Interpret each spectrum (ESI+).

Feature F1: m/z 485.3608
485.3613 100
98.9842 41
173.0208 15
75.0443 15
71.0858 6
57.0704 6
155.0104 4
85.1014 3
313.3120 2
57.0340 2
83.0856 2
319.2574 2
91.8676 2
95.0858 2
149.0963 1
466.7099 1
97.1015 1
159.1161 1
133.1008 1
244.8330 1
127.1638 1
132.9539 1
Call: Fragments with one fitting formula: 85.1014 C6H13+, 75.0443 C3H7O2+, 71.0858 C5H11+, 57.0704 C4H9+, 57.0340 C3H5O+. RT 417 s.

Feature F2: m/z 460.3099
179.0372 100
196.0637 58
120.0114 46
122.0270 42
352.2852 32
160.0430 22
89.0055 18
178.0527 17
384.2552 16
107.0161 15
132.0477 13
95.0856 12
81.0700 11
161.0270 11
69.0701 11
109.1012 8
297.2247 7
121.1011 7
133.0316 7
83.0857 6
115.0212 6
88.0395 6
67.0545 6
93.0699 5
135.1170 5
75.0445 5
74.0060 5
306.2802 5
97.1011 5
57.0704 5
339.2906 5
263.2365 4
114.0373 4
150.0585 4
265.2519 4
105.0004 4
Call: Ion C24H46NO5S+, likely [M+H]+ of C24H45NO5S; structure open. Estimated probability 0.89. RT 417 s.
Possible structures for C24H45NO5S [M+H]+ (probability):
CCCCCCCCC=CCCCCCCCC(=O)NC(CSCC(O)CO)C(=O)O (in silico), p=0.20
not listed, p=0.80
Peak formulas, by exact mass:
m/z 57.0704 C4H9+
m/z 67.0545 C5H7+
m/z 69.0701 C5H9+
m/z 74.0060 C2H4NS+
m/z 75.0445 C3H7O2+
m/z 81.0700 C6H9+
m/z 83.0857 C6H11+
m/z 88.0395 C3H6NO2+
m/z 89.0055 C3H5OS+
m/z 93.0699 C7H9+
m/z 95.0856 C7H11+
m/z 97.1011 C7H13+
m/z 105.0004 C3H5O2S+
m/z 107.0161 C3H7O2S+
m/z 109.1012 C8H13+
m/z 114.0373 C5H8NS+
m/z 115.0212 C5H7OS+
m/z 120.0114 C3H6NO2S+
m/z 121.1011 C9H13+
m/z 122.0270 C3H8NO2S+
m/z 132.0477 C5H10NOS+
m/z 133.0316 C5H9O2S+
m/z 135.1170 C10H15+
m/z 150.0585 C5H12NO2S+
m/z 160.0430 C6H10NO2S+
m/z 161.0270 C6H9O3S+
m/z 178.0527 C6H12NO3S+
m/z 179.0372 C6H11O4S+
m/z 196.0637 C6H14NO4S+
m/z 263.2365 C18H31O+
m/z 265.2519 C18H33O+
m/z 297.2247 C18H33OS+
m/z 306.2802 C20H36NO+
m/z 339.2906 C21H39O3+
m/z 352.2852 C21H38NO3+
m/z 384.2552 C21H38NO3S+ (loss of C3H8O2)

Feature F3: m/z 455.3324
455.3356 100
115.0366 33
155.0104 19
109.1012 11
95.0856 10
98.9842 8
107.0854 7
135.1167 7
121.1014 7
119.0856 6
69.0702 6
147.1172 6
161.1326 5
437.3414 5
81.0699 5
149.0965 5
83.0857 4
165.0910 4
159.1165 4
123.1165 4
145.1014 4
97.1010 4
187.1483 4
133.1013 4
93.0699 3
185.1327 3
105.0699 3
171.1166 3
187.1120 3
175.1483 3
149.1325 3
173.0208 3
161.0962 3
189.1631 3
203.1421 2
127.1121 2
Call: Tentative composition C24H48NaO6+. This scan alone may not settle the call. Estimated probability 0.60. RT 424 s.
Peak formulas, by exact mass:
m/z 69.0702 C5H9+
m/z 81.0699 C6H9+
m/z 83.0857 C6H11+
m/z 93.0699 C7H9+
m/z 95.0856 C7H11+
m/z 97.1010 C7H13+
m/z 105.0699 C8H9+
m/z 107.0854 C8H11+
m/z 109.1012 C8H13+
m/z 115.0366 C3H8NaO3+
m/z 119.0856 C9H11+
m/z 121.1014 C9H13+
m/z 123.1165 C9H15+
m/z 127.1121 C8H15O+
m/z 133.1013 C10H13+
m/z 135.1167 C10H15+
m/z 145.1014 C11H13+
m/z 147.1172 C11H15+
m/z 149.0965 C10H13O+
m/z 149.1325 C11H17+
m/z 159.1165 C12H15+
m/z 161.0962 C11H13O+
m/z 161.1326 C12H17+
m/z 165.0910 C10H13O2+
m/z 171.1166 C13H15+
m/z 175.1483 C13H19+
m/z 185.1327 C14H17+
m/z 187.1120 C13H15O+
m/z 187.1483 C14H19+
m/z 189.1631 C14H21+
m/z 203.1421 C14H19O+
m/z 455.3356 precursor

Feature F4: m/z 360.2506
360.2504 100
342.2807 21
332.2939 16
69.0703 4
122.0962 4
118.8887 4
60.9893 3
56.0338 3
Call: The ion is C20H35NNaO3+. This ion alone may not settle the call. RT 427 s.

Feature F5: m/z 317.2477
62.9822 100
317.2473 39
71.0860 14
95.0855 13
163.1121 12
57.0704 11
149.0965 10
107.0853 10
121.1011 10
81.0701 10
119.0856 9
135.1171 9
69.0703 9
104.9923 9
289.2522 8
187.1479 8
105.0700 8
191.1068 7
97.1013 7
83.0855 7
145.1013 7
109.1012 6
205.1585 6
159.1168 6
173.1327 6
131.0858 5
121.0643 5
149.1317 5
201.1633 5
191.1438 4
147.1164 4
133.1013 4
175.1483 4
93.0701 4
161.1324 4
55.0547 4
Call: Tentative composition C21H33O2+. RT 429 s.

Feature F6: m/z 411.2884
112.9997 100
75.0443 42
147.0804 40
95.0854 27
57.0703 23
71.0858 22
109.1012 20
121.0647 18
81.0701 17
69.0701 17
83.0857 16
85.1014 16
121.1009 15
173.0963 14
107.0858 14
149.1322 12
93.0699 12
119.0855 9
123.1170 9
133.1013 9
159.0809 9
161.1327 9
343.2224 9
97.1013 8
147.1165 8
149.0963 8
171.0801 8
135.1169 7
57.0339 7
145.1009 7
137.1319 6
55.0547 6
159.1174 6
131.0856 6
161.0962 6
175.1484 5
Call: Tentative composition C27H39O3+. This scan alone may not settle the call. Estimated probability 0.67. RT 430 s.
Peak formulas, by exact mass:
m/z 55.0547 C4H7+
m/z 57.0339 C3H5O+
m/z 57.0703 C4H9+
m/z 69.0701 C5H9+
m/z 71.0858 C5H11+
m/z 75.0443 C3H7O2+
m/z 81.0701 C6H9+
m/z 83.0857 C6H11+
m/z 85.1014 C6H13+
m/z 93.0699 C7H9+
m/z 95.0854 C7H11+
m/z 97.1013 C7H13+
m/z 107.0858 C8H11+
m/z 109.1012 C8H13+
m/z 119.0855 C9H11+
m/z 121.0647 C8H9O+
m/z 121.1009 C9H13+
m/z 123.1170 C9H15+
m/z 131.0856 C10H11+
m/z 133.1013 C10H13+
m/z 135.1169 C10H15+
m/z 137.1319 C10H17+
m/z 145.1009 C11H13+
m/z 147.0804 C10H11O+
m/z 147.1165 C11H15+
m/z 149.0963 C10H13O+
m/z 149.1322 C11H17+
m/z 159.0809 C11H11O+
m/z 159.1174 C12H15+
m/z 161.0962 C11H13O+
m/z 161.1327 C12H17+
m/z 171.0801 C12H11O+
m/z 173.0963 C12H13O+
m/z 175.1484 C13H19+

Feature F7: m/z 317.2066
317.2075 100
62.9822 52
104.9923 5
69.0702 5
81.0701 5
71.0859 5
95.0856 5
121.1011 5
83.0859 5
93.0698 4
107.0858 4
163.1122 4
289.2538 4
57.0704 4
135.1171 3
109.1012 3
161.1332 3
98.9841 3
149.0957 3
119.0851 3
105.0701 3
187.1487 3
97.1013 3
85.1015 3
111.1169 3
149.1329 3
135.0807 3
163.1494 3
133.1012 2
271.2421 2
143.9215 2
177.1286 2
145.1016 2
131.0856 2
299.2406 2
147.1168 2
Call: Fragments with one fitting formula: 149.0957 C10H13O+, 135.1171 C10H15+, 121.1011 C9H13+, 119.0851 C9H11+, 109.1012 C8H13+, 107.0858 C8H11+, 105.0701 C8H9+, 97.1013 C7H13+, 95.0856 C7H11+, 93.0698 C7H9+, 85.1015 C6H13+, 83.0859 C6H11+, 81.0701 C6H9+, 71.0859 C5H11+, 69.0702 C5H9+, 57.0704 C4H9+. RT 430 s.

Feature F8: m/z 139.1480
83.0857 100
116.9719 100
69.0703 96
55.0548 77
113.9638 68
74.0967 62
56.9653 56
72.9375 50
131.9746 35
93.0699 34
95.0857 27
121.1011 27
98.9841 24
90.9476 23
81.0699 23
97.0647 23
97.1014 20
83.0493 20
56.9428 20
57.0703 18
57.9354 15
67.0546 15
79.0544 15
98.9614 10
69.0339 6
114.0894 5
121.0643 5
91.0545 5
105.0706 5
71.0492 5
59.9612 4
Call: The ion is C10H19+. Some main peaks are unassigned, so the spectrum may be mixed. RT 435 s.

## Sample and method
Source given for the study: environmental samples
Mass spectrometer: Q Exactive
Method: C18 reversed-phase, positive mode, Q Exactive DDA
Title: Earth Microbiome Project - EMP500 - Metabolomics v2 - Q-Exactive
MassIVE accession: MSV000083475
